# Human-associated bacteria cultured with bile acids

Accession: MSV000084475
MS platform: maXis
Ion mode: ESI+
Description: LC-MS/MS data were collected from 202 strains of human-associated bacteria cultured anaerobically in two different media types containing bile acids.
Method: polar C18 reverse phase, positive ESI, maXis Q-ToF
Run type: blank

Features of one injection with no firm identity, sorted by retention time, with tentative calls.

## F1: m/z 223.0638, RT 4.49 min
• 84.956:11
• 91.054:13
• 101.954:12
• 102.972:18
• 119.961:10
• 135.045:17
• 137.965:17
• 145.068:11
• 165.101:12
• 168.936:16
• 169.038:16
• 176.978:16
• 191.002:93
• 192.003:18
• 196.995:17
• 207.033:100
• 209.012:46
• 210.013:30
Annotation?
Best ion formula, uncertain: C9H19S3+. A better scan would help confirm this. Some main peaks are unassigned, so the spectrum may be mixed.

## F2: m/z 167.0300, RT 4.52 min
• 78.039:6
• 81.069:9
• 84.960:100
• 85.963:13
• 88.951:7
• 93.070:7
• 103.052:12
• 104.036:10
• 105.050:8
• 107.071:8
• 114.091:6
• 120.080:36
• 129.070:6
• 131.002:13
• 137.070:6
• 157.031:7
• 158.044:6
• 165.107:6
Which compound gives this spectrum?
Reads as inorganic or metal-containing ion. A better scan would help confirm this.

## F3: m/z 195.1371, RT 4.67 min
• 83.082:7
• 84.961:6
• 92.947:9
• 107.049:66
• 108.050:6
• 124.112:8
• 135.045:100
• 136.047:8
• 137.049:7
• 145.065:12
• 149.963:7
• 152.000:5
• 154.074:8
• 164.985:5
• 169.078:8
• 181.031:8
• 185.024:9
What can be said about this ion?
Best ion formula, uncertain: C12H19O2+. A better scan would help confirm this. Some main peaks are unassigned, so the spectrum may be mixed.

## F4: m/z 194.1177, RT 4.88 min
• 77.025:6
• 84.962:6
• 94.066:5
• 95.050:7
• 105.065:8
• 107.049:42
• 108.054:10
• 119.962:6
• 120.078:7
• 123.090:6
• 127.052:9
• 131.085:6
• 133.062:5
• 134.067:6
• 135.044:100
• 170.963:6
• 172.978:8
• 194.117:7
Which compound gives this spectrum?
Precursor loses C3H9N to 135.044. Best ion formula, uncertain: C11H16NO2+. A better scan would help confirm this.

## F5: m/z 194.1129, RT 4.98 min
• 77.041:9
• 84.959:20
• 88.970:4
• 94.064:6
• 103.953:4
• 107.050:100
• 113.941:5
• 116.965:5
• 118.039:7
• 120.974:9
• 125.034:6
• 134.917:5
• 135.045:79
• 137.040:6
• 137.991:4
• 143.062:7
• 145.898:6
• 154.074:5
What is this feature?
Unknown.

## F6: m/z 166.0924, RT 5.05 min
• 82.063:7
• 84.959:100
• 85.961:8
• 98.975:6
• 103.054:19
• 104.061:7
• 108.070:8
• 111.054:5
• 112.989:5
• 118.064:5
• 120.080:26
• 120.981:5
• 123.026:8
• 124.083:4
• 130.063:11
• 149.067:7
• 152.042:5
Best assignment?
Not annotated.

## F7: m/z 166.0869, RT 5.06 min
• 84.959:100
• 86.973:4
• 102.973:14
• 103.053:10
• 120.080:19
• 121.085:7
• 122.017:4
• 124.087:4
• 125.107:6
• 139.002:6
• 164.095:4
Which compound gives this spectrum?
Precursor loses CH2O2 to 120.080. Composition C9H12NO2+; not identified further. A better scan would help confirm this. Some main peaks are unassigned, so the spectrum may be mixed.

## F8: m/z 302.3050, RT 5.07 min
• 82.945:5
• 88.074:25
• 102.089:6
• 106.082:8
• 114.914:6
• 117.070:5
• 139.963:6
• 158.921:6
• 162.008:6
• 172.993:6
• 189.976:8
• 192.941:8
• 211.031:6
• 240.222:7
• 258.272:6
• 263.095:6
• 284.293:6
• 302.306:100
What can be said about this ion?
Best ion formula, uncertain: C18H40NO2+.

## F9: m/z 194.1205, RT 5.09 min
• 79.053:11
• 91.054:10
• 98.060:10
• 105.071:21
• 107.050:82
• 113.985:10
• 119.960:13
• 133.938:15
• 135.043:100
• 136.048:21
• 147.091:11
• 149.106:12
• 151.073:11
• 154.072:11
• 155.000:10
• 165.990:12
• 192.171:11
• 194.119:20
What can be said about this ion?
Fragments with one fitting formula: 105.071 C8H9+.

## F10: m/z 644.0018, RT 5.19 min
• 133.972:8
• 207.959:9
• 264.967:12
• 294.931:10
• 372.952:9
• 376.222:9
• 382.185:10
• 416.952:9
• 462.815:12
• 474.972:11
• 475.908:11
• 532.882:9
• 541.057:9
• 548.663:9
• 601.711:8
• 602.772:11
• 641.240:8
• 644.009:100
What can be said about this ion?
Reads as inorganic or metal-containing ion.

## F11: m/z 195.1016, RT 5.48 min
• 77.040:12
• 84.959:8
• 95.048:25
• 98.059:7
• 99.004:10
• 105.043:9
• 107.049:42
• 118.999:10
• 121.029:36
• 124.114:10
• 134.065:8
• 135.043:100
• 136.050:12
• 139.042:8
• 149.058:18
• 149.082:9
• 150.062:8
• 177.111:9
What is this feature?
Composition C11H15O3+; not identified further. A better scan would help confirm this.

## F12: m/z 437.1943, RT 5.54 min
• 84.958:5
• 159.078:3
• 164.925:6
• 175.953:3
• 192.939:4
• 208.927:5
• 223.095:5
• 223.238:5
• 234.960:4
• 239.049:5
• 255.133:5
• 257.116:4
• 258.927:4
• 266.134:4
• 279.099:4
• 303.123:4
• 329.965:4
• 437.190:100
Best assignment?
Best ion formula, uncertain: C24H30NaO6+.

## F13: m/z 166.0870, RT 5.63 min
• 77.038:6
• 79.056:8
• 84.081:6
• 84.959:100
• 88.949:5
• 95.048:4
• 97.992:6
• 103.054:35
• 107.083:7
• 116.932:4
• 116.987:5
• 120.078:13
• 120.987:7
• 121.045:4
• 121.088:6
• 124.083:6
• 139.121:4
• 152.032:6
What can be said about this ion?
Composition C9H12NO2+; not identified further. Some main peaks are unassigned, so the spectrum may be mixed.

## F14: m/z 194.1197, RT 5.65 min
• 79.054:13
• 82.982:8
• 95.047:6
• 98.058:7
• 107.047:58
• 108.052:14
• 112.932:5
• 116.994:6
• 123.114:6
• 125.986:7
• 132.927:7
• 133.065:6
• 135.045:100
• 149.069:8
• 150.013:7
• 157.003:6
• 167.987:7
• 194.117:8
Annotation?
Precursor loses C3H9N to 135.045.

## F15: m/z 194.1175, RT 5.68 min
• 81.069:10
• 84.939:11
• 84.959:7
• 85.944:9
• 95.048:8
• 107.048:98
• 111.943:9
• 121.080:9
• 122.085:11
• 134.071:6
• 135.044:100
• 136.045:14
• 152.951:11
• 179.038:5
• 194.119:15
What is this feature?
Precursor loses C3H9N to 135.044. Composition C11H16NO2+; not identified further. A better scan would help confirm this.
